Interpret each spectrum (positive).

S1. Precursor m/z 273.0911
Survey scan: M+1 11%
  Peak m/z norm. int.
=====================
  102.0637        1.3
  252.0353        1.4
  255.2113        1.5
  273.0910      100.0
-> Tentative composition C19H13O2+. This scan alone may not settle the call. Observed at 184 s. Energy setting: 23.

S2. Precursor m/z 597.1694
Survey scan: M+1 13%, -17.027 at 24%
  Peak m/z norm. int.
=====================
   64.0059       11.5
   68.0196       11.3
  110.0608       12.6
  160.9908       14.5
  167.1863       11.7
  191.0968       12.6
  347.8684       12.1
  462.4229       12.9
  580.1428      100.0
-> Losses from the precursor: NH3 to 580.1428. No formula scored well. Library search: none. Observed at 185 s. Energy setting: 23.

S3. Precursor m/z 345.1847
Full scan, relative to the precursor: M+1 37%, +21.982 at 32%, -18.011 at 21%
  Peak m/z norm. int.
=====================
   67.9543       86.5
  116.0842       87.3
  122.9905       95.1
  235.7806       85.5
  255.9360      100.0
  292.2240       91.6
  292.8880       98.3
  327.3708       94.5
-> Tentative composition C24H25O2+. This scan alone may not settle the call. Some main peaks are unassigned, so the spectrum may be mixed. Observed at 185 s. Energy setting: 23.

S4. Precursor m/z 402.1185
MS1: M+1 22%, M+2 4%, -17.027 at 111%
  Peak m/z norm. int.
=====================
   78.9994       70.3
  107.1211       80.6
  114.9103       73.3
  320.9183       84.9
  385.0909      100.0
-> Tentative composition C20H20NO8+. Another ion of the same compound would help confirm this. Some main peaks are unassigned, so the spectrum may be mixed. Observed at 185 s. Energy setting: 23.

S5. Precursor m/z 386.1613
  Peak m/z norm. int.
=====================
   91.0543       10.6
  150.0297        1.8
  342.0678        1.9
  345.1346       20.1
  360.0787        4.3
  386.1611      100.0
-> Tentative composition C22H20N5O2+. (p = 0.85) The spectrum may be mixed. Observed at 185 s. Energy setting: 23.
Annotated peaks: 91.0543 C7H7+; 150.0297 C6H4N3O2+; 345.1346 C20H17N4O2+ loss of C2H3N; 386.1611 C22H20N5O2+ precursor

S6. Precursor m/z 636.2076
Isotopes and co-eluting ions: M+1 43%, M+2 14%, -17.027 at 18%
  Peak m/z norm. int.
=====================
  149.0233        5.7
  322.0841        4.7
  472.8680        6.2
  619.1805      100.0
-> Tentative composition C33H34NO12+. (p = 0.66). Observed at 185 s. Energy setting: 23.
Annotated peaks: 149.0233 C8H5O3+; 619.1805 C33H31O12+ loss of NH3

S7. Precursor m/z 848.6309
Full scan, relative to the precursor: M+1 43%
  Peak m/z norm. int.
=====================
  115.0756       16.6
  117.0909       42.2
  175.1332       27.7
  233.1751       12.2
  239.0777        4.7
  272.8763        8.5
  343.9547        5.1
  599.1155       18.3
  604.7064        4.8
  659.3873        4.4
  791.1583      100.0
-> Tentative composition C42H90NO15+. Some main peaks are unassigned, so the spectrum may be mixed. Observed at 185 s. Energy setting: 23.

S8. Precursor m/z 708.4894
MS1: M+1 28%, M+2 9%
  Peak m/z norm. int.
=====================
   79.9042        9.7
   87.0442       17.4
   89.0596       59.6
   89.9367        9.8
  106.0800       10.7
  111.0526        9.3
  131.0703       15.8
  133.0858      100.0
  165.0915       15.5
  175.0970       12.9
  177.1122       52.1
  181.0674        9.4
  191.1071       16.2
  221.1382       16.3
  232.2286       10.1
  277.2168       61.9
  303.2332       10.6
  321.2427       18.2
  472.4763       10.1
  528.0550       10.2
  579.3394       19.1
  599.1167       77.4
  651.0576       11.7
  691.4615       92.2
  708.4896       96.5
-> C36H70NO12+; most likely C36H66O12 as [M+NH4]+. No structure assigned. This scan alone may not settle the call. (p = 0.90). Observed at 186 s. Energy setting: 23.
Structure candidates for C36H66O12 [M+NH4]+, most likely first: CCCCCCCCc1ccc(OCCOCCOCCOCCOCCOCCOCCOCCOCCOCCOCCO)cc1: 0.34; Octoxynol-11, CC(C)(C)CC(C)(C)c1ccc(OCCOCCOCCOCCOCCOCCOCCOCCOCCOCCOCCO)cc1: 0.29; other: 0.37
Annotated peaks: 87.0442 C4H7O2+; 89.0596 C4H9O2+; 131.0703 C6H11O3+; 133.0858 C6H13O3+; 165.0915 C10H13O2+; 175.0970 C8H15O4+; 177.1122 C8H17O4+; 191.1071 C12H15O2+; 221.1382 C10H21O5+; 277.2168 C18H29O2+; 321.2427 C20H33O3+; 691.4615 C36H67O12+ loss of NH3; 708.4896 C36H70NO12+ precursor

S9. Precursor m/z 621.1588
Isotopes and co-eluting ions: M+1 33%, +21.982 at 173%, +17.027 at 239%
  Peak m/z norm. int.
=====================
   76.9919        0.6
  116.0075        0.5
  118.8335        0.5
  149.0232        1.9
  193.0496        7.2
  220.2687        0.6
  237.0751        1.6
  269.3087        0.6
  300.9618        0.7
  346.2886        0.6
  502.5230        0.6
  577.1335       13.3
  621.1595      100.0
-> Formula candidates: C32H29O13+ 0.14. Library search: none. Observed at 186 s. Energy setting: 23.

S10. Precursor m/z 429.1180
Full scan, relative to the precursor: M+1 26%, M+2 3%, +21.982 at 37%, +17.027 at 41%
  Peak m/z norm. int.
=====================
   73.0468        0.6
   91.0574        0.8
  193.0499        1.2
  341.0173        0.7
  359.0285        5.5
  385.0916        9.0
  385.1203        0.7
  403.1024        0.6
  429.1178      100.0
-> Reads as siloxane background ion. (p = 0.95). Observed at 186 s. Energy setting: 23.

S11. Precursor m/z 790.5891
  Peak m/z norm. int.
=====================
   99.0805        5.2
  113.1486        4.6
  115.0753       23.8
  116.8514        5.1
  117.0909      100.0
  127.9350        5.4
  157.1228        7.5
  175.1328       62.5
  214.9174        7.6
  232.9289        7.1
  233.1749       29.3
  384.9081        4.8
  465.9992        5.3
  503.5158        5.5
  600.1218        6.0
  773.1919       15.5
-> Likely CC(O)COC(C)COC(C)COC(C)COC(C)COC(C)COC(C)COC(C)COC(C)COC(C)COC(C)COC(C)COC(C)CO (C39H80O14, [M+NH4]+). Likely class: Organooxygen compounds. (p = 0.73) The spectrum may be mixed. Observed at 186 s. Energy setting: 23.
Structure candidates for C39H80O14 [M+NH4]+, most likely first: CC(O)COC(C)COC(C)COC(C)COC(C)COC(C)COC(C)COC(C)COC(C)COC(C)COC(C)COC(C)COC(C)CO: 0.73; other: 0.27
Annotated peaks: 99.0805 C6H11O+; 115.0753 C6H11O2+; 117.0909 C6H13O2+; 157.1228 C9H17O2+; 175.1328 C9H19O3+; 233.1749 C12H25O4+

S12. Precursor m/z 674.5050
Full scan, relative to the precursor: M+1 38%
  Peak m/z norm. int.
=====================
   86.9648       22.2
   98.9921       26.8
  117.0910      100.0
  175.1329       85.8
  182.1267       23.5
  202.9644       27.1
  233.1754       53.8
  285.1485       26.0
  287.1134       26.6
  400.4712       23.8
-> Tentatively PPG (11), CC(O)COC(C)COC(C)COC(C)COC(C)COC(C)COC(C)COC(C)COC(C)COC(C)COC(C)CO (C33H68O12, [M+NH4]+). This scan alone may not settle the call. (p = 0.66). Observed at 188 s. Energy setting: 23.
Structure candidates for C33H68O12 [M+NH4]+, most likely first: PPG (11), CC(O)COC(C)COC(C)COC(C)COC(C)COC(C)COC(C)COC(C)COC(C)COC(C)COC(C)CO: 0.66; other: 0.34
Annotated peaks: 117.0910 C6H13O2+; 175.1329 C9H19O3+; 233.1754 C12H25O4+; 285.1485 C18H21O3+

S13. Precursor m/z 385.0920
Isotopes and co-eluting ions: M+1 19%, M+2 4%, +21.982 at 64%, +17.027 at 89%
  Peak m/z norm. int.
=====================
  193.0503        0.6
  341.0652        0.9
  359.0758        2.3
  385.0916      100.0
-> Tentatively O=C1OCCOC(=O)c2ccc(cc2)C(=O)OCCOC(=O)c2ccc1cc2 (C20H16O8, [M+H]+). (p = 0.63). Observed at 188 s. Energy setting: 23.
Structure candidates for C20H16O8 [M+H]+, most likely first: O=C1OCCOC(=O)c2ccc(cc2)C(=O)OCCOC(=O)c2ccc1cc2: 0.63; O=C1OCCOC(=O)c2cccc(c2)C(=O)OCCOC(=O)c2cccc1c2: 0.05; other: 0.32
Annotated peaks: 193.0503 C10H9O4+; 341.0652 C18H13O7+ loss of C2H4O; 359.0758 C18H15O8+ loss of C2H2; 385.0916 C20H17O8+ precursor

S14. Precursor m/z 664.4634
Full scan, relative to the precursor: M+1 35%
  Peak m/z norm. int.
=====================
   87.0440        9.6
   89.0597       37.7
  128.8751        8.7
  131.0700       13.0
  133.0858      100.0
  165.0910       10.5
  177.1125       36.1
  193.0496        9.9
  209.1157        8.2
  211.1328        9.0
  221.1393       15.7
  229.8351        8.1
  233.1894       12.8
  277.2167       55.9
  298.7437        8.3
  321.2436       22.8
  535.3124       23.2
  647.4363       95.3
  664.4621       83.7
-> Tentatively Oxtoxynol-10, CC(C)(C)CC(C)(C)c1ccc(OCCOCCOCCOCCOCCOCCOCCOCCOCCOCCO)cc1 (C34H62O11, [M+NH4]+). Likely class: Benzene and substituted derivatives. (p = 0.60). Observed at 189 s. Energy setting: 23.
Structure candidates for C34H62O11 [M+NH4]+, most likely first: Oxtoxynol-10, CC(C)(C)CC(C)(C)c1ccc(OCCOCCOCCOCCOCCOCCOCCOCCOCCOCCO)cc1: 0.60; CCCCCCCCc1ccc(OCCOCCOCCOCCOCCOCCOCCOCCOCCOCCO)cc1: 0.06; CCCCCC(C)(C)c1ccc(OCCOCCOCCOCCOCCOCCOCCOCCOCCOCCO)cc1: 0.04; CC(C)(C)c1ccc(OCCOCCOCCOCCOCCOCCOCCOCCOCCOCCO)c(C(C)(C)C)c1: 0.03; other: 0.27
Annotated peaks: 87.0440 C4H7O2+; 89.0597 C4H9O2+; 131.0700 C6H11O3+; 133.0858 C6H13O3+; 165.0910 C10H13O2+; 177.1125 C8H17O4+; 193.0496 C10H9O4+; 211.1328 C12H19O3+; 233.1894 C16H25O+; 277.2167 C18H29O2+; 535.3124 C26H47O11+; 647.4363 C34H63O11+ loss of NH3; 664.4621 C34H66NO11+ precursor

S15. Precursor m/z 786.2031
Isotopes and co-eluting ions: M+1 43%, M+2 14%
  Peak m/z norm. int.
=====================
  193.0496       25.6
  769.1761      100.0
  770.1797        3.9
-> Likely O=C1OCCOC(=O)c2ccc(cc2)C(=O)OCCOC(=O)c2ccc(cc2)C(=O)OCCOC(=O)c2ccc(cc2)C(=O)OCCOC(=O)c2ccc1cc2 (C40H32O16, [M+NH4]+). (p = 0.72). Observed at 189 s. Energy setting: 23.
Structure candidates for C40H32O16 [M+NH4]+, most likely first: O=C1OCCOC(=O)c2ccc(cc2)C(=O)OCCOC(=O)c2ccc(cc2)C(=O)OCCOC(=O)c2ccc(cc2)C(=O)OCCOC(=O)c2ccc1cc2: 0.72; other: 0.28
Annotated peaks: 193.0496 C10H9O4+; 769.1761 C40H33O16+ loss of NH3

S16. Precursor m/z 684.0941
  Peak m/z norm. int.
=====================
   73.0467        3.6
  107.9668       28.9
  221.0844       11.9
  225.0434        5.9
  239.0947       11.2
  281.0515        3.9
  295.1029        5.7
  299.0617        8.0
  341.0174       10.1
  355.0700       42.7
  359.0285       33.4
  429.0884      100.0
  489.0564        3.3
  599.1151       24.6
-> Reads as siloxane background ion. (p = 0.95) The spectrum may be mixed. Observed at 190 s. Energy setting: 23.

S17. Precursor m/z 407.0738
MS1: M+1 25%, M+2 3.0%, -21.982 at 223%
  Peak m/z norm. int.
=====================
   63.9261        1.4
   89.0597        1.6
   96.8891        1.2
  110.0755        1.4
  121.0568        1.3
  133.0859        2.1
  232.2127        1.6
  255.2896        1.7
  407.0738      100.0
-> Tentative composition C20H16NaO8+. Another ion of the same compound would help confirm this. Observed at 190 s. Energy setting: 23.

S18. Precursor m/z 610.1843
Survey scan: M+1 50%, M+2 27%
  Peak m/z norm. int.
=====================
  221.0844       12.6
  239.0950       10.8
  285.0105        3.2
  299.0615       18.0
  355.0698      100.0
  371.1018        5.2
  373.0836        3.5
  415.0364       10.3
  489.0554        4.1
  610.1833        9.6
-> Reads as siloxane background ion. (p = 0.95). Observed at 190 s. Energy setting: 23.

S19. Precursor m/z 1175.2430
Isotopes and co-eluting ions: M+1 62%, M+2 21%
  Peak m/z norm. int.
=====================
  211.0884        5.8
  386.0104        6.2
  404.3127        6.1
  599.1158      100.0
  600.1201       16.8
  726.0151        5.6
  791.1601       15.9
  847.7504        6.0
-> Tentative composition C60H48NaO24+. Some main peaks are unassigned, so the spectrum may be mixed. Observed at 190 s. Energy setting: 23.

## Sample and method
Sample origin: Homo sapiens
MS platform: Thermo Orbitrap Exploris 240
Study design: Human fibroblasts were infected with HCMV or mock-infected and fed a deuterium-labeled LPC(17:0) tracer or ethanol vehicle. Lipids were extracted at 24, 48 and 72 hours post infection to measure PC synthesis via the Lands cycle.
Time: 48 hours post infection
Treatment: HCMV infection (TB40/E-GFP)
Strain: HFF-hTERT fibroblasts
Material: cultured fibroblast cells
Sample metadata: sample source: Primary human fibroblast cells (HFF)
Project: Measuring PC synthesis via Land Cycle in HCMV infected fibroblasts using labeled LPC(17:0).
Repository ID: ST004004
